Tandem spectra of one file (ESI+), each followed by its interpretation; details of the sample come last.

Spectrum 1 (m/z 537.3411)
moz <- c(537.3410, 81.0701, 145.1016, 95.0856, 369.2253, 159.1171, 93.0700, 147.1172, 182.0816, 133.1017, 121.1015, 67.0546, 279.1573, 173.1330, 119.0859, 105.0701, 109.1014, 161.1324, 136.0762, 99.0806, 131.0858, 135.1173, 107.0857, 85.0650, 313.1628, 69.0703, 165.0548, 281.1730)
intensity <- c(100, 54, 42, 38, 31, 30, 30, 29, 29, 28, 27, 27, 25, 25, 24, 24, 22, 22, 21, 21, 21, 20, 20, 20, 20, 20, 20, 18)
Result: By mass alone: 173.1330 C13H17+, 161.1324 C12H17+, 159.1171 C12H15+, 147.1172 C11H15+, 145.1016 C11H13+, 136.0762 C8H10NO+, 135.1173 C10H15+, 133.1017 C10H13+, 131.0858 C10H11+, 121.1015 C9H13+, 119.0859 C9H11+, 109.1014 C8H13+, 107.0857 C8H11+, 105.0701 C8H9+, 99.0806 C6H11O+, 95.0856 C7H11+, 93.0700 C7H9+, 85.0650 C5H9O+, 81.0701 C6H9+, 69.0703 C5H9+, 67.0546 C5H7+. Often a marker: 136.0762 (tyrosine immonium); isomers are possible. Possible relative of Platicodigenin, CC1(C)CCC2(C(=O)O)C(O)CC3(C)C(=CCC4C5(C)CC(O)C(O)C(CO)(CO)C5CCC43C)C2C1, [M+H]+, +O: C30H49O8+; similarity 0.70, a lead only. Elutes at 276 s.

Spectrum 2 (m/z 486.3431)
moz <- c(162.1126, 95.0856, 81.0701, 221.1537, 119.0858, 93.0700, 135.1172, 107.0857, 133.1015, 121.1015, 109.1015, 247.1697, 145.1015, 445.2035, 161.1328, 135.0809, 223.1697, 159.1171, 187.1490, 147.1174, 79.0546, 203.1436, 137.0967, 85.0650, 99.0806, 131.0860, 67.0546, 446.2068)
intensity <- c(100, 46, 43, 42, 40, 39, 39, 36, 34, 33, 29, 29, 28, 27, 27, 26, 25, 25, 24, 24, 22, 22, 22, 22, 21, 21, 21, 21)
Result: Ion formula probably C26H48NO7+. Elutes at 279 s.
Assigned peaks: 247.1697 C16H23O2+; 223.1697 C14H23O2+; 221.1537 C14H21O2+; 203.1436 C14H19O+; 187.1490 C14H19+; 162.1126 C7H16NO3+; 161.1328 C12H17+; 159.1171 C12H15+; 147.1174 C11H15+; 145.1015 C11H13+; 137.0967 C9H13O+; 135.1172 C10H15+; 135.0809 C9H11O+; 133.1015 C10H13+; 131.0860 C10H11+; 121.1015 C9H13+; 119.0858 C9H11+; 109.1015 C8H13+; 107.0857 C8H11+; 99.0806 C6H11O+; 95.0856 C7H11+; 93.0700 C7H9+; 85.0650 C5H9O+; 81.0701 C6H9+; 79.0546 C6H7+; 67.0546 C5H7+

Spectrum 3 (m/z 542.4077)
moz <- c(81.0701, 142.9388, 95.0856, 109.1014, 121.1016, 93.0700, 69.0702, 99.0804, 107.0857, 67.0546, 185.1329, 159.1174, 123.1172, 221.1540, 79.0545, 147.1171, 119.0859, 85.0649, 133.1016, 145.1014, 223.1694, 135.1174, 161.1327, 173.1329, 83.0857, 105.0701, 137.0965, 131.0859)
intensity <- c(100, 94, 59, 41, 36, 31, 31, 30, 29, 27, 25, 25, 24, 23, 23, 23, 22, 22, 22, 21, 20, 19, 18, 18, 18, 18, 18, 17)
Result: Ion formula probably C30H56NO7+. The call may need more than this one scan. Elutes at 283 s.
Assigned peaks: 223.1694 C14H23O2+; 221.1540 C14H21O2+; 185.1329 C14H17+; 173.1329 C13H17+; 161.1327 C12H17+; 159.1174 C12H15+; 147.1171 C11H15+; 145.1014 C11H13+; 137.0965 C9H13O+; 135.1174 C10H15+; 133.1016 C10H13+; 131.0859 C10H11+; 123.1172 C9H15+; 121.1016 C9H13+; 119.0859 C9H11+; 109.1014 C8H13+; 107.0857 C8H11+; 105.0701 C8H9+; 99.0804 C6H11O+; 95.0856 C7H11+; 93.0700 C7H9+; 85.0649 C5H9O+; 83.0857 C6H11+; 81.0701 C6H9+; 79.0545 C6H7+; 69.0702 C5H9+; 67.0546 C5H7+

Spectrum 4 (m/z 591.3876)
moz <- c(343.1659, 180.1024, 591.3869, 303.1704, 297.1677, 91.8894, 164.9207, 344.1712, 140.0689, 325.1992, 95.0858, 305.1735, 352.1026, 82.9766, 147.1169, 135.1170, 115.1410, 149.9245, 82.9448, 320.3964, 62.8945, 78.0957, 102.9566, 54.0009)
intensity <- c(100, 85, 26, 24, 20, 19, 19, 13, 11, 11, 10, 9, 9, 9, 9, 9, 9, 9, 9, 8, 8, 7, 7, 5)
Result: By mass alone: 147.1169 C11H15+, 135.1170 C10H15+, 95.0858 C7H11+. Elutes at 293 s.

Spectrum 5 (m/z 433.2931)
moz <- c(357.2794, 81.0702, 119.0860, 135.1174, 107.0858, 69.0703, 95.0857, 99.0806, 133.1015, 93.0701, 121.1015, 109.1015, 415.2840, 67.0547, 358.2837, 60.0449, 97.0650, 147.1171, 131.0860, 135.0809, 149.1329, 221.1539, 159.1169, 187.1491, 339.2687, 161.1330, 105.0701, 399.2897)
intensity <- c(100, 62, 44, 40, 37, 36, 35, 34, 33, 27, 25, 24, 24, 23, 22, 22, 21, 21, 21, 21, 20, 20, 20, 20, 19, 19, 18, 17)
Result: Ion formula probably C24H42NaO5+. This ion alone may not settle the call. Elutes at 295 s.
Assigned peaks: 415.2840 C24H40NaO4+; 357.2794 C24H37O2+; 339.2687 C24H35O+; 221.1539 C14H21O2+; 187.1491 C14H19+; 161.1330 C12H17+; 159.1169 C12H15+; 149.1329 C11H17+; 147.1171 C11H15+; 135.1174 C10H15+; 135.0809 C9H11O+; 133.1015 C10H13+; 131.0860 C10H11+; 121.1015 C9H13+; 119.0860 C9H11+; 109.1015 C8H13+; 107.0858 C8H11+; 105.0701 C8H9+; 99.0806 C6H11O+; 97.0650 C6H9O+; 95.0857 C7H11+; 93.0701 C7H9+; 81.0702 C6H9+; 69.0703 C5H9+; 67.0547 C5H7+

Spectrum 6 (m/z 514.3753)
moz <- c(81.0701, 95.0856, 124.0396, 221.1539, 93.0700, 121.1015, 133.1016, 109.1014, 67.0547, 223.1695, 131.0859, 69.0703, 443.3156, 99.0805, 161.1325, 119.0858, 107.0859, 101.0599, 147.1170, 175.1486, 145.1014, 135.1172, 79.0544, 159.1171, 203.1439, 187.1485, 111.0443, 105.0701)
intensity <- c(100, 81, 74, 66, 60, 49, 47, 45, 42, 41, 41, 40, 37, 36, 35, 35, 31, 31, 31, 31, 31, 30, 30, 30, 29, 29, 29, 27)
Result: By mass alone: 161.1325 C12H17+, 159.1171 C12H15+, 147.1170 C11H15+, 145.1014 C11H13+, 135.1172 C10H15+, 133.1016 C10H13+, 131.0859 C10H11+, 124.0396 C6H6NO2+, 121.1015 C9H13+, 119.0858 C9H11+, 111.0443 C6H7O2+, 109.1014 C8H13+, 107.0859 C8H11+, 105.0701 C8H9+, 101.0599 C5H9O2+, 99.0805 C6H11O+, 95.0856 C7H11+, 93.0700 C7H9+, 81.0701 C6H9+, 79.0544 C6H7+, 69.0703 C5H9+, 67.0547 C5H7+. Elutes at 296 s.

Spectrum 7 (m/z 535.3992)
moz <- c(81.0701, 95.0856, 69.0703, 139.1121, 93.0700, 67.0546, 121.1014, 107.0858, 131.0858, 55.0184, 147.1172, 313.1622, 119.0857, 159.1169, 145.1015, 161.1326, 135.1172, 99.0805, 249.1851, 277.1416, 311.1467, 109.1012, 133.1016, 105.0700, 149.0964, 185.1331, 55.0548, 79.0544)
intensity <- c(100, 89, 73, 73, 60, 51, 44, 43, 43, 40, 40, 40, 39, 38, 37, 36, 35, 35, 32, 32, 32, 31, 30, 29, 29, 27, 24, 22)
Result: Ion C32H55O6+, likely [M+H]+ of C32H54O6; structure open. Elutes at 298 s.
Assigned peaks: 249.1851 C16H25O2+; 185.1331 C14H17+; 161.1326 C12H17+; 159.1169 C12H15+; 149.0964 C10H13O+; 147.1172 C11H15+; 145.1015 C11H13+; 139.1121 C9H15O+; 135.1172 C10H15+; 133.1016 C10H13+; 131.0858 C10H11+; 121.1014 C9H13+; 119.0857 C9H11+; 109.1012 C8H13+; 107.0858 C8H11+; 105.0700 C8H9+; 99.0805 C6H11O+; 95.0856 C7H11+; 93.0700 C7H9+; 81.0701 C6H9+; 79.0544 C6H7+; 69.0703 C5H9+; 67.0546 C5H7+; 55.0548 C4H7+; 55.0184 C3H3O+
Possible structures for C32H54O6 [M+H]+ (probability): C=CC=CC(C)C1OC(=O)CCC=CC(C)C(O)CC(O)C=CC(C)C(O)C(C)CC(C)CCC(O)C1C: 21%; C=CC=CC(C)C(O)C(C)C1CCC(C)CC(C)C(O)C(C)C=CC(O)CC(O)C(C)C=CCCC(=O)O1: 3%; other: 76%

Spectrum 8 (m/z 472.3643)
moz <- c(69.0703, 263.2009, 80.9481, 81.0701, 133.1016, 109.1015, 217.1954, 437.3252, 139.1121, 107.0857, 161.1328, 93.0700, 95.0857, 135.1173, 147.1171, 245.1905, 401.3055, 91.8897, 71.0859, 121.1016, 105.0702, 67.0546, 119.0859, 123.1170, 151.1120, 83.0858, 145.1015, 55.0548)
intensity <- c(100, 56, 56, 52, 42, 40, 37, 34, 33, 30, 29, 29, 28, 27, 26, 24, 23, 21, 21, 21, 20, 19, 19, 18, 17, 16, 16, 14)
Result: Ion formula probably C26H50NO6+. This ion alone may not settle the call. Elutes at 308 s.
Assigned peaks: 401.3055 C26H41O3+; 245.1905 C17H25O+; 217.1954 C16H25+; 161.1328 C12H17+; 151.1120 C10H15O+; 147.1171 C11H15+; 145.1015 C11H13+; 139.1121 C9H15O+; 135.1173 C10H15+; 133.1016 C10H13+; 123.1170 C9H15+; 121.1016 C9H13+; 119.0859 C9H11+; 109.1015 C8H13+; 107.0857 C8H11+; 105.0702 C8H9+; 95.0857 C7H11+; 93.0700 C7H9+; 83.0858 C6H11+; 81.0701 C6H9+; 71.0859 C5H11+; 69.0703 C5H9+; 67.0546 C5H7+; 55.0548 C4H7+

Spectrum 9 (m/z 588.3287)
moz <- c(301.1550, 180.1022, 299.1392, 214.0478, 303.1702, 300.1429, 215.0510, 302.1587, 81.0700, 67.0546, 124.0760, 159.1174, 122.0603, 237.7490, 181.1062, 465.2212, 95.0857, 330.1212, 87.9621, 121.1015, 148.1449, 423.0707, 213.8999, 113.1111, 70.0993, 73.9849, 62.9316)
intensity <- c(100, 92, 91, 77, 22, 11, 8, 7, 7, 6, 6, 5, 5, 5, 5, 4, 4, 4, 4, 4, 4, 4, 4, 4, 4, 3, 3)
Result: Ion formula probably C34H47NNaO6+. This ion alone may not settle the call. Elutes at 338 s.

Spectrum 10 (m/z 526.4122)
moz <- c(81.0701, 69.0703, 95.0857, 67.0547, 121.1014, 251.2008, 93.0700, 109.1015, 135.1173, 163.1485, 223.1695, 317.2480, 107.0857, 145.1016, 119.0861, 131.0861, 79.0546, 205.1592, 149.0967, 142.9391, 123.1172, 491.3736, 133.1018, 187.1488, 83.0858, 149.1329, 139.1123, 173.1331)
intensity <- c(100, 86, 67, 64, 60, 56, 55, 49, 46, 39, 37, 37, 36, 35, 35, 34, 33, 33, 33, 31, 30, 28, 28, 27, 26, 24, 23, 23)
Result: Ion formula probably C30H56NO6+. Elutes at 343 s.
Assigned peaks: 491.3736 C30H51O5+; 251.2008 C16H27O2+; 223.1695 C14H23O2+; 205.1592 C14H21O+; 187.1488 C14H19+; 173.1331 C13H17+; 163.1485 C12H19+; 149.1329 C11H17+; 149.0967 C10H13O+; 145.1016 C11H13+; 139.1123 C9H15O+; 135.1173 C10H15+; 133.1018 C10H13+; 131.0861 C10H11+; 123.1172 C9H15+; 121.1014 C9H13+; 119.0861 C9H11+; 109.1015 C8H13+; 107.0857 C8H11+; 95.0857 C7H11+; 93.0700 C7H9+; 83.0858 C6H11+; 81.0701 C6H9+; 79.0546 C6H7+; 69.0703 C5H9+; 67.0547 C5H7+

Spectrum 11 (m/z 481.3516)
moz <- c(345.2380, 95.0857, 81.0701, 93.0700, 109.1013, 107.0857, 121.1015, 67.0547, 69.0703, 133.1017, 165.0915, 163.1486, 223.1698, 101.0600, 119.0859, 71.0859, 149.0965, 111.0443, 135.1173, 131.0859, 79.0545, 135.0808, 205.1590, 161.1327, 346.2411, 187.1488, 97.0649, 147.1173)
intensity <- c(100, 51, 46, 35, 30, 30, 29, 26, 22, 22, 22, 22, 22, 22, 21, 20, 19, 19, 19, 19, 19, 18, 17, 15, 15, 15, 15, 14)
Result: Ion formula probably C28H49O6+. This ion alone may not settle the call. Elutes at 357 s.
Assigned peaks: 223.1698 C14H23O2+; 205.1590 C14H21O+; 187.1488 C14H19+; 165.0915 C10H13O2+; 163.1486 C12H19+; 161.1327 C12H17+; 149.0965 C10H13O+; 147.1173 C11H15+; 135.1173 C10H15+; 135.0808 C9H11O+; 133.1017 C10H13+; 131.0859 C10H11+; 121.1015 C9H13+; 119.0859 C9H11+; 111.0443 C6H7O2+; 109.1013 C8H13+; 107.0857 C8H11+; 101.0600 C5H9O2+; 97.0649 C6H9O+; 95.0857 C7H11+; 93.0700 C7H9+; 81.0701 C6H9+; 79.0545 C6H7+; 71.0859 C5H11+; 69.0703 C5H9+; 67.0547 C5H7+

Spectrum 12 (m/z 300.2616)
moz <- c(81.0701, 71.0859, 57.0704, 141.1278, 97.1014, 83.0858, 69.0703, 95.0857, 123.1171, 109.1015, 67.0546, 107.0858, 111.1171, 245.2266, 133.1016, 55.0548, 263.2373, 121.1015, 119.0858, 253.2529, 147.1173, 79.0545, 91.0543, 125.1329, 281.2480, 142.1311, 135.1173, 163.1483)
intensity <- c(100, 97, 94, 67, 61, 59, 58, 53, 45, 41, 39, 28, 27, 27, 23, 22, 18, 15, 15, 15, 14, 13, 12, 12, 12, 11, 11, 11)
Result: Ion C18H35O3+, likely [M+H]+ of C18H34O3; structure open. What was isolated is the M+1 isotope of that ion. Elutes at 366 s.

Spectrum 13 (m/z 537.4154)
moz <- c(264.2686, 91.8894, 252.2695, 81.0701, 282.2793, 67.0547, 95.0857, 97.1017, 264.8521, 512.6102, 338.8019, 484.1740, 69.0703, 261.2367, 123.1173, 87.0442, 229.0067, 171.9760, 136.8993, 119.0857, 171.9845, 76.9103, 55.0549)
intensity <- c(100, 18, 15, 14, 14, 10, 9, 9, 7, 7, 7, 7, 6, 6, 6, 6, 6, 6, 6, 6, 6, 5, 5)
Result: By mass alone: 123.1173 C9H15+, 119.0857 C9H11+, 97.1017 C7H13+, 95.0857 C7H11+, 87.0442 C4H7O2+, 81.0701 C6H9+, 69.0703 C5H9+, 67.0547 C5H7+, 55.0549 C4H7+. Elutes at 386 s.

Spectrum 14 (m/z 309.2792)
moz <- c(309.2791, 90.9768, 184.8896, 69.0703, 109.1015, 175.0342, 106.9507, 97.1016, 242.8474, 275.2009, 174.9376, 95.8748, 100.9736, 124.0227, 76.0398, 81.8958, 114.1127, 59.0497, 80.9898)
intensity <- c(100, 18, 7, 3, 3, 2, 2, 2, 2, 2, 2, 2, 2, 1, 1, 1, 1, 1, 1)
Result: Ion C20H37O2+, likely [M+H]+ of C20H36O2; structure open. Elutes at 387 s.

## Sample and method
Organism: Homo sapiens
Instrument: Q Exactive
Preparation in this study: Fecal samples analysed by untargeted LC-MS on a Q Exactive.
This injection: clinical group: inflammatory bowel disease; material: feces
Project: IBD Stool Samples Metabolomics
Tags: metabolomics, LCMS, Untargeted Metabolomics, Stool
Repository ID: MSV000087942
